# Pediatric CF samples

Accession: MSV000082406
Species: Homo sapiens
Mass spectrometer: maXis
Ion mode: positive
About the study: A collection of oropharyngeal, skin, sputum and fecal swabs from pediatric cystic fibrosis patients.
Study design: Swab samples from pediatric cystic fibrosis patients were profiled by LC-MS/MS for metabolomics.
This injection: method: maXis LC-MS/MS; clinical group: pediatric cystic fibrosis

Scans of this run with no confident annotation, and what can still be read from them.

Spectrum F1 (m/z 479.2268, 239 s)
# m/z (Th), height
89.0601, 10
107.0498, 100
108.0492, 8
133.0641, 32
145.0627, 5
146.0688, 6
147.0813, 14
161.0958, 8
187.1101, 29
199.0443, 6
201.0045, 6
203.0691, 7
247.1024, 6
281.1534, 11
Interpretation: Ion C25H35O9+, likely [M+H]+ of C25H34O9; structure open. This scan alone may not settle the call. Confidence 0.77.
Ranked candidates for C25H34O9 [M+H]+: 0.24 OCC1OC(OC(CCc2ccc(O)cc2)CC(O)CCc2ccc(O)cc2)C(O)C(O)C1O; 0.03 OCC1OC(OC(CCCCc2ccc(O)c(O)c2)CCc2ccc(O)cc2)C(O)C(O)C1O; 0.03 OCC1OC(OC(CCc2ccc(O)cc2)C(O)CCCc2ccc(O)cc2)C(O)C(O)C1O; 0.70 other
Annotated peaks: m/z 89.0601 C4H9O2+; m/z 107.0498 C7H7O+; m/z 133.0641 C9H9O+; m/z 161.0958 C11H13O+; m/z 199.0443 C5H11O8+; m/z 203.0691 C12H11O3+; m/z 281.1534 C19H21O2+ loss of C6H14O7

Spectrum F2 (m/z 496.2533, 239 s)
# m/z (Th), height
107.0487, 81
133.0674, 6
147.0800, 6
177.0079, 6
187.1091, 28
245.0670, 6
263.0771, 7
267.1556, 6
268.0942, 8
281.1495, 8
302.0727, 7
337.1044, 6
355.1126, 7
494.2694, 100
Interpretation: Composition C25H38NO9+; not identified further. This scan alone may not settle the call.

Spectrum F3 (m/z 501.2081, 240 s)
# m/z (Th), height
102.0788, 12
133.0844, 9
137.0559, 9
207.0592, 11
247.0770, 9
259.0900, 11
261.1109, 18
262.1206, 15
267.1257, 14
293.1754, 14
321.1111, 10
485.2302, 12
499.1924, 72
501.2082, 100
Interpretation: Tentative composition C25H34NaO9+. This scan alone may not settle the call.

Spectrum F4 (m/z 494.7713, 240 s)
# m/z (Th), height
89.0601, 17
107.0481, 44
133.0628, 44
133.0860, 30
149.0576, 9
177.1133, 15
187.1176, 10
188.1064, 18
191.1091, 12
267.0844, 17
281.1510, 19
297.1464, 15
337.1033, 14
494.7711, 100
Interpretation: By mass alone: 133.0860 C6H13O3+, 89.0601 C4H9O2+. Possible markers: 133.0860 (polyethylene glycol unit), 89.0601 (polyethylene glycol unit).

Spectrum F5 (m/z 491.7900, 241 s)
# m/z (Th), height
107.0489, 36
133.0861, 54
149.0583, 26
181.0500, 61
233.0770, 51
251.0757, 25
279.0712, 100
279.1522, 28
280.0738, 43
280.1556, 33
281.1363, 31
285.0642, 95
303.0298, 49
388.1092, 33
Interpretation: By mass alone: 133.0861 C6H13O3+, 107.0489 C7H7O+. Possible markers: 133.0861 (polyethylene glycol unit).

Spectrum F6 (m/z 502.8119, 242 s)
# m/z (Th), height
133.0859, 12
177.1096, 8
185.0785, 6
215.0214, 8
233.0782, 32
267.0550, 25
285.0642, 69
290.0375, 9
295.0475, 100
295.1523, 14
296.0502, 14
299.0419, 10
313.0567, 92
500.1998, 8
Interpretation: By mass alone: 133.0859 C6H13O3+.

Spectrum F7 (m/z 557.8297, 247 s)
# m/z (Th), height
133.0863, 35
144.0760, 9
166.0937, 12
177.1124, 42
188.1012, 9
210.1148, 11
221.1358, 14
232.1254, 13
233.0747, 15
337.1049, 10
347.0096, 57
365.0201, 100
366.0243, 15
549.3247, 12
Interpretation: By mass alone: 144.0760 C5H10N3O2+, 133.0863 C6H13O3+. Possible markers: 133.0863 (polyethylene glycol unit).

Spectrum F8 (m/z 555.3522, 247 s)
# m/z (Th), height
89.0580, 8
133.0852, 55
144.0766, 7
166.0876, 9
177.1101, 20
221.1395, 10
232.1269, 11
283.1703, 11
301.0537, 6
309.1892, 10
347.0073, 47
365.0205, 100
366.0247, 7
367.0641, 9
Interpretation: Tentative composition C30H51O9+. This scan alone may not settle the call. Some main peaks are unassigned, so the spectrum may be mixed.

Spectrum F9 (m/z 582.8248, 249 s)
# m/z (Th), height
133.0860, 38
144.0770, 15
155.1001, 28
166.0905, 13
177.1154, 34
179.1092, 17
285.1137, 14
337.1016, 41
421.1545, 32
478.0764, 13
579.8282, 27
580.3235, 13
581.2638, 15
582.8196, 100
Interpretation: By mass alone: 133.0860 C6H13O3+. Possible markers: 133.0860 (polyethylene glycol unit).

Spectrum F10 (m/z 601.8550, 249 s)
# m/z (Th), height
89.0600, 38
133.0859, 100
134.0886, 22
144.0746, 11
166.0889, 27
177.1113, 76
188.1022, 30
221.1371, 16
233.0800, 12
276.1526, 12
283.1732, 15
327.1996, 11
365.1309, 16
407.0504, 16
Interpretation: By mass alone: 133.0859 C6H13O3+, 89.0600 C4H9O2+. Possible markers: 133.0859 (polyethylene glycol unit), 89.0600 (polyethylene glycol unit).

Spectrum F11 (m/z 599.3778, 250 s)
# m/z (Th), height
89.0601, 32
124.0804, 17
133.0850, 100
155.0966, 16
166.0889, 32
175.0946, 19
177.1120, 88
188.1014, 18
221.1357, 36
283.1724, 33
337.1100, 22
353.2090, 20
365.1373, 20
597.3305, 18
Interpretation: Tentative composition C32H55O10+. This scan alone may not settle the call.

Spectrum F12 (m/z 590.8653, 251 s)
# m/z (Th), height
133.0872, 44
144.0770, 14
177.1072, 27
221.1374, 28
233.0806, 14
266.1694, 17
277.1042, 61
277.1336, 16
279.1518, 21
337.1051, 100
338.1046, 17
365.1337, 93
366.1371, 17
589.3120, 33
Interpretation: Unknown.

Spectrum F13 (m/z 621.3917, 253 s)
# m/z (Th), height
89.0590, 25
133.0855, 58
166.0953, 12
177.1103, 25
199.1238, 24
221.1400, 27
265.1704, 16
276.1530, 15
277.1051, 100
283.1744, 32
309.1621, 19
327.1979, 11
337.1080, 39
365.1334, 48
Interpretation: By mass alone: 133.0855 C6H13O3+, 89.0590 C4H9O2+. Possible markers: 133.0855 (polyethylene glycol unit), 89.0590 (polyethylene glycol unit).

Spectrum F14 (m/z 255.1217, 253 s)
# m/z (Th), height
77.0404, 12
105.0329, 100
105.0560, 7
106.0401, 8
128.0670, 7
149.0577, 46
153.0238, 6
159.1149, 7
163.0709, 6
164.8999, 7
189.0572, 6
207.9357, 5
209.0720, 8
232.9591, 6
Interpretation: Tentative composition C13H19O5+. Confidence 0.57.
Ranked candidates for C13H18O5 [M+H]+: 0.38 2-[2-(2-hydroxyethoxy)ethoxy]ethyl benzoate, O=C(OCCOCCOCCO)c1ccccc1; 0.62 other
Annotated peaks: m/z 105.0329 C7H5O+ loss of C6H14O4

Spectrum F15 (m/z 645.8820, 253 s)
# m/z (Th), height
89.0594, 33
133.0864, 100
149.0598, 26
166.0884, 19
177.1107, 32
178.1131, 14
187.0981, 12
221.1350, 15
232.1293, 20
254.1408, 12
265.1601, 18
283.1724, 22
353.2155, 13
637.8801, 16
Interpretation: By mass alone: 133.0864 C6H13O3+, 89.0594 C4H9O2+. Possible markers: 133.0864 (polyethylene glycol unit), 89.0594 (polyethylene glycol unit).

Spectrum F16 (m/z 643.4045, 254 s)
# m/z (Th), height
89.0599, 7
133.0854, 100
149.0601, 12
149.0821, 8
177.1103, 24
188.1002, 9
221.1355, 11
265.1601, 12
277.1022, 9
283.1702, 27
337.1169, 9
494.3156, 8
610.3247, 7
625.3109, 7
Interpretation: Tentative composition C34H59O11+. This scan alone may not settle the call. Confidence 0.78.
Annotated peaks: m/z 89.0599 C4H9O2+; m/z 133.0854 C6H13O3+; m/z 149.0601 C9H9O2+

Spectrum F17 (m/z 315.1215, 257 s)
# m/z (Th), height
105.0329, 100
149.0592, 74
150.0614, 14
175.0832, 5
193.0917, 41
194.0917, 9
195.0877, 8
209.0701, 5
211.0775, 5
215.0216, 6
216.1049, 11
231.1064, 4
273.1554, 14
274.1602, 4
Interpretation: Likely Diethylene glycol dibenzoate, O=C(OCCOCCOC(=O)c1ccccc1)c1ccccc1 or a close isomer (C18H18O5, [M+H]+). Class: Benzene and substituted derivatives. Confidence 0.74.
Ranked candidates for C18H18O5 [M+H]+: 0.43 Diethylene glycol dibenzoate, O=C(OCCOCCOC(=O)c1ccccc1)c1ccccc1; 0.05 2-[2-(2-benzoyloxyethoxy)ethyl]benzoic acid, O=C(OCCOCCc1ccccc1C(=O)O)c1ccccc1; 0.52 other
Annotated peaks: m/z 105.0329 C7H5O+; m/z 149.0592 C9H9O2+ loss of C9H10O3

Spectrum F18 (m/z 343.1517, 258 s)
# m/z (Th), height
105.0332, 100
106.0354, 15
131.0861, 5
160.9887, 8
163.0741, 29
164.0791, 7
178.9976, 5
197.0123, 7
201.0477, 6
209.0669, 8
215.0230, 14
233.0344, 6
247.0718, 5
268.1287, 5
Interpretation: Tentatively Di(propylene glycol) dibenzoate, CC(COCC(C)OC(=O)c1ccccc1)OC(=O)c1ccccc1 or a related isomer (C20H22O5, [M+H]+). Confidence 0.57.
Ranked candidates for C20H22O5 [M+H]+: 0.31 Di(propylene glycol) dibenzoate, CC(COCC(C)OC(=O)c1ccccc1)OC(=O)c1ccccc1; 0.69 other
Annotated peaks: m/z 105.0332 C7H5O+; m/z 131.0861 C10H11+; m/z 163.0741 C10H11O2+ loss of C10H12O3

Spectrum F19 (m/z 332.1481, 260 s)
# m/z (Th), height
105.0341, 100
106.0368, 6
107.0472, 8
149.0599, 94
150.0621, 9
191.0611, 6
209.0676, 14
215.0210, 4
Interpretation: Composition C18H22NO5+; not identified further. This scan alone may not settle the call. Confidence 0.96.
Ranked candidates for C18H18O5 [M+NH4]+: 0.30 Diethylene glycol dibenzoate, O=C(OCCOCCOC(=O)c1ccccc1)c1ccccc1; 0.70 other
Annotated peaks: m/z 105.0341 C7H5O+; m/z 149.0599 C9H9O2+ loss of C9H13NO3; m/z 209.0676 C10H11NO4+•

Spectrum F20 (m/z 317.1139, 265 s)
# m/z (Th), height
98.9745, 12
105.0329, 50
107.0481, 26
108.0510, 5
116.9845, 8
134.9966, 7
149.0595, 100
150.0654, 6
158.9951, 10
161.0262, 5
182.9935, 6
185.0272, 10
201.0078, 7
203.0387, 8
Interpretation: Ion C15H22ClO5+, likely [M+H]+ of C15H21ClO5; structure open. Confidence 0.82.
Ranked candidates for C15H21ClO5 [M+H]+: 0.13 2-[2-[2-(2-chloroethoxy)ethoxy]ethoxy]ethyl benzoate, O=C(OCCOCCOCCOCCCl)c1ccccc1 (in silico); 0.87 other
Annotated peaks: m/z 105.0329 C7H5O+; m/z 107.0481 C7H7O+; m/z 149.0595 C9H9O2+ loss of C6H13ClO3

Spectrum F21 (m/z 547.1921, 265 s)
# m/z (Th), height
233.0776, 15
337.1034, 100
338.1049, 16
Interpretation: Ranked ion formulas (unconfirmed): C27H35N2O6S2+ (100% of fragment height).

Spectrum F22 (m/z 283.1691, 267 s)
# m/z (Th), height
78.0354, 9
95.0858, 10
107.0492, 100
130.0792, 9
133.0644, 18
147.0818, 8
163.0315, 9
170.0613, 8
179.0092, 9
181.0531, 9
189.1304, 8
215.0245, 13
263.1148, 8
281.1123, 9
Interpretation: Tentative composition C19H23O2+. Confidence 0.65.
Annotated peaks: m/z 95.0858 C7H11+ loss of C12H12O2; m/z 107.0492 C7H7O+ loss of C12H16O; m/z 133.0644 C9H9O+ loss of C10H14O

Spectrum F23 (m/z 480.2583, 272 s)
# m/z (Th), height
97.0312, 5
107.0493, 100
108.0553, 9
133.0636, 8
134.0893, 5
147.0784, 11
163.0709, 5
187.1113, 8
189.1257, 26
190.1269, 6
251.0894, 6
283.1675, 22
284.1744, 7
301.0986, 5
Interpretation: Tentatively OCC1OC(OC(CCCCc2ccc(O)cc2)CCc2ccc(O)cc2)C(O)C(O)C1O or a related isomer (C25H34O8, [M+NH4]+). Confidence 0.57.
Ranked candidates for C25H34O8 [M+NH4]+: 0.17 OCC1OC(OC(CCCCc2ccc(O)cc2)CCc2ccc(O)cc2)C(O)C(O)C1O; 0.83 other
Annotated peaks: m/z 107.0493 C7H7O+; m/z 133.0636 C9H9O+; m/z 187.1113 C13H15O+; m/z 251.0894 C13H15O5+; m/z 283.1675 C19H23O2+ loss of C6H15NO6

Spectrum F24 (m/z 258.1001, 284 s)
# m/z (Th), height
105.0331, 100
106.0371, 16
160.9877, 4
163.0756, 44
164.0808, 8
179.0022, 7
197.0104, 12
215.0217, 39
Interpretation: Likely calcium adduct ion: CaC10H20NO4+. Confidence 0.52.

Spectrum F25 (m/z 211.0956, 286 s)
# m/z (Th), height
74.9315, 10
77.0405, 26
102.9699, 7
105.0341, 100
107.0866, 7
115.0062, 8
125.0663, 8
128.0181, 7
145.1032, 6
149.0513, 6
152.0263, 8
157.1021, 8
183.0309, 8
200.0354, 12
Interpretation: Tentative composition C11H15O4+. Confidence 0.74.
Ranked candidates for C11H14O4 [M+H]+: 0.17 2-(2-Hydroxyethoxy)ethyl benzoate, O=C(OCCOCCO)c1ccccc1; 0.06 dimethyl non-2-en-4-ynedioate, COC(=O)C=CC#CCCCC(=O)OC; 0.77 other
Annotated peaks: m/z 105.0341 C7H5O+ loss of C4H10O3

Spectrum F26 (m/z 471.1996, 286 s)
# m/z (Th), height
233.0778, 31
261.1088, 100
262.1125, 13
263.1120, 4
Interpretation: Tentative composition C24H32NaO8+. This scan alone may not settle the call. Confidence 0.79.
Annotated peaks: m/z 233.0778 C11H14NaO4+; m/z 261.1088 C13H18NaO4+

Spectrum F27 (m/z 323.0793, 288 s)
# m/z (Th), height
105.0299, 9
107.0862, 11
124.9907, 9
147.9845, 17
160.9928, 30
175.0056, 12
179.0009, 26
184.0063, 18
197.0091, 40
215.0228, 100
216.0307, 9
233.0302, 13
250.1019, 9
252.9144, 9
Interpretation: Ranked ion formulas (unconfirmed): C13H15N4O4S+ (81% of fragment height).

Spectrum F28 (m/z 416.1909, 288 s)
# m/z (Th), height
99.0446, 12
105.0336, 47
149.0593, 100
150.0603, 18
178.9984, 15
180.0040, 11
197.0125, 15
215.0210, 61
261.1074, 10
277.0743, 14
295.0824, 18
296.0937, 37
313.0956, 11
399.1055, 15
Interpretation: Tentative composition C19H30NO9+. This scan alone may not settle the call. Confidence 0.71.
Annotated peaks: m/z 99.0446 C5H7O2+; m/z 105.0336 C7H5O+; m/z 149.0593 C9H9O2+

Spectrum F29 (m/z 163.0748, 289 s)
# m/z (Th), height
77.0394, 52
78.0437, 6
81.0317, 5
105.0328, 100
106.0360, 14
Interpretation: Ion C10H11O2+, likely [M+H]+ of C10H10O2; structure open. This scan alone may not settle the call. Confidence 0.88.
Ranked candidates for C10H10O2 [M+H]+: 0.27 Benzoylacetone, CC(=O)CC(=O)c1ccccc1; 0.07 1-(7-methoxycyclohepta-1,3,4,6-tetraen-1-yl)ethanone, COC1=CC=C=CC=C1C(C)=O; 0.66 other
Annotated peaks: m/z 105.0328 C7H5O+ loss of C3H6O
